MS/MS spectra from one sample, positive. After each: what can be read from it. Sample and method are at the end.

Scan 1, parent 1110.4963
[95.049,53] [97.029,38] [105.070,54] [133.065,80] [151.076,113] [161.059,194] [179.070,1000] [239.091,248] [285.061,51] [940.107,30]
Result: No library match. Formula: undetermined. By mass alone: 151.076 C9H11O2+, 105.070 C8H9+, 95.049 C6H7O+. It comes off at 410 s.

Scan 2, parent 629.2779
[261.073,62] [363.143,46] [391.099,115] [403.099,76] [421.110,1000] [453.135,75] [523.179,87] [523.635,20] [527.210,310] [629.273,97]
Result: Fragment formulas: 527.210 C23H36NaO12+, 261.073 C12H14NaO5+. C28H46NaO14+; most likely C28H46O14 as [M+Na]+. No structure assigned. Some main peaks are unassigned, so the spectrum may be mixed. It comes off at 417 s.

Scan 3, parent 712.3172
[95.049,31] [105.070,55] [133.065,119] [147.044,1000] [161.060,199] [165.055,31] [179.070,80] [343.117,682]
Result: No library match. Formula candidates: C34H50NO15+ (95% of fragment height). By mass alone: 105.070 C8H9+. It comes off at 421 s.

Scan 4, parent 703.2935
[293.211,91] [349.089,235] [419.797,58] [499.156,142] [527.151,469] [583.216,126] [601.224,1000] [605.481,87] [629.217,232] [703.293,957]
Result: Tentative composition C34H48NaO14+. A better scan would help confirm this. Confidence 0.70. It comes off at 414 s.
Candidates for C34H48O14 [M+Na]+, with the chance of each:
7% CC(=O)OC1C=CC(COC(=O)CC(C)C)=CC2OC(=O)C(C)C2(O)C(OC(C)=O)C2C3(CO3)C(O)C(OC(=O)CC(C)C)C(O)C12C
4% C=C1C(OC(C)=O)CC(OC(C)=O)C2(C)C(OC(C)=O)CC(OC(=O)CC(C)C)C3(CO3)C2C(OC(C)=O)C2(O)C(C)C(=O)OC2C1C
4% C=C1C(OC(C)=O)CC(OC(C)=O)C2(C)C(OC(=O)CC(C)C)CC(OC(C)=O)C3(CO3)C2C(OC(C)=O)C2(O)C(C)C(=O)OC2C1C
85% other

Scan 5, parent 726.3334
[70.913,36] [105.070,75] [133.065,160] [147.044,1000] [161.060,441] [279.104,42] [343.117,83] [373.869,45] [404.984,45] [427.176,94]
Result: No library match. Formula candidates: C35H52NO15+ (84% of fragment height). By mass alone: 105.070 C8H9+. It comes off at 411 s.

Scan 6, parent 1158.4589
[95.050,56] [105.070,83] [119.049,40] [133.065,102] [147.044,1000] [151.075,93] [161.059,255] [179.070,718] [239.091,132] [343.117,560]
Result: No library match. Formula: undetermined. By mass alone: 105.070 C8H9+, 95.050 C6H7O+. It comes off at 399 s.

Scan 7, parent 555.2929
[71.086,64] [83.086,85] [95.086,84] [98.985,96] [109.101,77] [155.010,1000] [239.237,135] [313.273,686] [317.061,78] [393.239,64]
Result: A weak lead: LPI 16:0, C25H49O12P, [M+H-H2O]+. Confidence 0.67. It comes off at 420 s.

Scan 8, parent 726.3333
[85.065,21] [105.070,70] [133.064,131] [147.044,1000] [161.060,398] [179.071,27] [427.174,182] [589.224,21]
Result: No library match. Formula candidates: C35H52NO15+ (86% of fragment height). By mass alone: 133.064 C9H9O+, 105.070 C8H9+. It comes off at 423 s.

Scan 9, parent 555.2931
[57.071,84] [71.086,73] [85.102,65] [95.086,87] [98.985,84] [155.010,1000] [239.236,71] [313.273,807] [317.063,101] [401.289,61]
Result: Peaks explained: 313.273 C19H37O3+, 155.010 C3H8O5P+. A weak lead: LPI 16:0, C25H49O12P, [M+H-H2O]+. Confidence 0.68. It comes off at 416 s.

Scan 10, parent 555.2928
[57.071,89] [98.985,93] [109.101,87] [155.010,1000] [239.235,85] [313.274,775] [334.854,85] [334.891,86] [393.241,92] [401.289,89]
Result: A weak lead: LPI 16:0, C25H49O12P, [M+H-H2O]+. Confidence 0.67. It comes off at 411 s.

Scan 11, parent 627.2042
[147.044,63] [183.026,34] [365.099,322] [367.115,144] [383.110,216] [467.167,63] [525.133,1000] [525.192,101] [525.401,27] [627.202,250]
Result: C30H36NaO13+; most likely C30H36O13 as [M+Na]+. No structure assigned. It comes off at 401 s.

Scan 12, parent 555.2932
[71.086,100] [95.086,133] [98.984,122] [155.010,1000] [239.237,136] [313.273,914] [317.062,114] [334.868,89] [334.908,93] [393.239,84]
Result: A weak lead: LPI 16:0, C25H49O12P, [M+H-H2O]+. Confidence 0.67. It comes off at 415 s.

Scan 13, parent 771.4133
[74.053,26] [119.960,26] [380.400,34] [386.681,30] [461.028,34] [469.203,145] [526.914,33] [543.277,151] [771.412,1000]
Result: C37H64NaO15+; most likely C37H64O15 as [M+Na]+. No structure assigned. A better scan would help confirm this. Confidence 0.72. It comes off at 412 s.

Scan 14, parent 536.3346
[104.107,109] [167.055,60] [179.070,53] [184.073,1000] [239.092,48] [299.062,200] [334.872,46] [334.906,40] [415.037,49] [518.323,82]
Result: A weak lead: LPC 18:2;O, C26H50NO8P, [M+H]+. Confidence 0.63. It comes off at 410 s.

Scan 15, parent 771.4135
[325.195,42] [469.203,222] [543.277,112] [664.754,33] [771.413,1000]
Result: C37H64NaO15+; most likely C37H64O15 as [M+Na]+. No structure assigned. A better scan would help confirm this. Confidence 0.72. It comes off at 413 s.

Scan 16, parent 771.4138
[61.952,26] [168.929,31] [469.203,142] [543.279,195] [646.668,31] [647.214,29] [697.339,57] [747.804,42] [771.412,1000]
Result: C37H64NaO15+; most likely C37H64O15 as [M+Na]+. No structure assigned. It comes off at 419 s.

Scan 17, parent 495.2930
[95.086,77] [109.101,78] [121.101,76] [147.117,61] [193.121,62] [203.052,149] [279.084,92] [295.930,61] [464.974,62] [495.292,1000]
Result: C25H44NaO8+; most likely C25H44O8 as [M+Na]+. No structure assigned. A better scan would help confirm this. Confidence 0.75. It comes off at 414 s.

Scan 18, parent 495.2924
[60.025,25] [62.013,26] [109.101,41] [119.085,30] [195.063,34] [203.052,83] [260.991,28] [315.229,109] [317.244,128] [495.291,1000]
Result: C25H44NaO8+; most likely C25H44O8 as [M+Na]+. No structure assigned. Confidence 0.93. It comes off at 400 s.

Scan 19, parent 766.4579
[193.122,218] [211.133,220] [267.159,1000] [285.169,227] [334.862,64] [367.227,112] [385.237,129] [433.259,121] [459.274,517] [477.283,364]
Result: C37H68NO15+; most likely C37H64O15 as [M+NH4]+. No structure assigned. This ion alone may not settle the call. Confidence 0.71. It comes off at 412 s.

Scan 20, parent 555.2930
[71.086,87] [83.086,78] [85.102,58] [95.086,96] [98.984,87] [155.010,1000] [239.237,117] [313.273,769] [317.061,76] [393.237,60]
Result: A weak lead: LPI 16:0, C25H49O12P, [M+H-H2O]+. Confidence 0.68. It comes off at 419 s.

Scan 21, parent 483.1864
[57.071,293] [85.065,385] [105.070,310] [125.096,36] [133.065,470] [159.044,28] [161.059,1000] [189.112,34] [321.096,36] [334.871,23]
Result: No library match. Formula candidates: C23H31O11+ (78% of fragment height). By mass alone: 105.070 C8H9+, 85.065 C5H9O+. It comes off at 420 s.

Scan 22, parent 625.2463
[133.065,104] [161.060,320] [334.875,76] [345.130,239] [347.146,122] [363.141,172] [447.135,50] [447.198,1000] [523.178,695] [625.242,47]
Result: C28H42NaO14+; most likely C28H42O14 as [M+Na]+. No structure assigned. Class: Prenol lipids. A better scan would help confirm this. Confidence 0.85. It comes off at 419 s.

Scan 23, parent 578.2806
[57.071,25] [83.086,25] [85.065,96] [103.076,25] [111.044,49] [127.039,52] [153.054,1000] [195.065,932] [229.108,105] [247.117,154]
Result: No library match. Formula candidates: C26H44NO13+ (76% of fragment height). If right, neutral C26H40O13, [M+NH4]+. By mass alone: 153.054 C8H9O3+, 127.039 C6H7O3+, 85.065 C5H9O+. It comes off at 404 s.

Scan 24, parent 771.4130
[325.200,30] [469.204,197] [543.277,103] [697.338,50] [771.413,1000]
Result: Fragments: 543.277 C25H44NaO11+, 469.204 C21H34NaO10+, 325.200 C16H30NaO5+. C37H64NaO15+; most likely C37H64O15 as [M+Na]+. No structure assigned. Confidence 0.78. It comes off at 421 s.

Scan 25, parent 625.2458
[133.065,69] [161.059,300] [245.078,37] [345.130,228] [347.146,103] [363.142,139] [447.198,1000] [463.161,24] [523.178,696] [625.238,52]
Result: C28H42NaO14+; most likely C28H42O14 as [M+Na]+. No structure assigned. A better scan would help confirm this. Confidence 0.77. It comes off at 421 s.

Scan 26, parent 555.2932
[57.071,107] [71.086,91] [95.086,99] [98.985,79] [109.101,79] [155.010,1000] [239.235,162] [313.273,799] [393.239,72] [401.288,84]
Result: Fragment formulas: 313.273 C19H37O3+, 155.010 C3H8O5P+. A weak lead: LPI 16:0, C25H49O12P, [M+H-H2O]+. Confidence 0.68. It comes off at 417 s.

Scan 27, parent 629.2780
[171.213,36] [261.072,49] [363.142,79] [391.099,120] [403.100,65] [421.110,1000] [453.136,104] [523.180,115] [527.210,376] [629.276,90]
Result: Peaks explained: 527.210 C23H36NaO12+, 453.136 C19H26NaO11+. C28H46NaO14+; most likely C28H46O14 as [M+Na]+. No structure assigned. Some main peaks are unassigned, so the spectrum may be mixed. It comes off at 417 s.

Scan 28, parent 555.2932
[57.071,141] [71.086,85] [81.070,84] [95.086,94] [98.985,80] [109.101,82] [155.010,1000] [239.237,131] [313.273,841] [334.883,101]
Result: A weak lead: LPI 16:0, C25H49O12P, [M+H-H2O]+. Confidence 0.68. It comes off at 418 s.

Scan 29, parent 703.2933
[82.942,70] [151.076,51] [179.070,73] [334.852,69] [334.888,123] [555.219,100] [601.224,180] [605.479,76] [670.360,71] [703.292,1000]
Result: Tentative composition C34H48NaO14+. It comes off at 409 s.

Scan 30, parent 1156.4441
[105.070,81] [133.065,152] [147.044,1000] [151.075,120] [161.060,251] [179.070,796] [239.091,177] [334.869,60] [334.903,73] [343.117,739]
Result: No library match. Formula: undetermined. By mass alone: 105.070 C8H9+. It comes off at 407 s.

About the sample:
Organism: Viburnum dentatum
MS platform: Orbitrap Fusion
Setting: botanical garden, adult live plants
Material: leaf
Dataset: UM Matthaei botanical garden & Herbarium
